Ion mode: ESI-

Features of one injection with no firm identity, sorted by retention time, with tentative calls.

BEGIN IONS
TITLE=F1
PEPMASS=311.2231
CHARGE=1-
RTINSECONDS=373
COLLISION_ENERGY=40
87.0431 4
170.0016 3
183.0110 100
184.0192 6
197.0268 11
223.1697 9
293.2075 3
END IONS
The ion is C18H31O4-. The spectrum may be mixed.

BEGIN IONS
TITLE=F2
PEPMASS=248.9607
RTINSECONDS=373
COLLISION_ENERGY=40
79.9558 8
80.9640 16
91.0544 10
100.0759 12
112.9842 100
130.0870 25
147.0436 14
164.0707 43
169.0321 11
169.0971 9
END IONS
No confident formula. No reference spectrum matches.

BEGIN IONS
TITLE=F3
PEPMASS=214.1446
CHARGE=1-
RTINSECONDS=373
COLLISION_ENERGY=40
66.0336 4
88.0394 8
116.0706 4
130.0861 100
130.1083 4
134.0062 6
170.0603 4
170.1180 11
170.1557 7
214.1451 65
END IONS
Formula candidates: C11H20NO3- 0.82. If right, neutral C11H21NO3, [M-H]-. Under C11H20NO3-: fragment formulas: 170.1180 C9H16NO2-, 130.0861 C6H12NO2-, 88.0394 C3H6NO2-, 66.0336 C4H4N-. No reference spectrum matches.
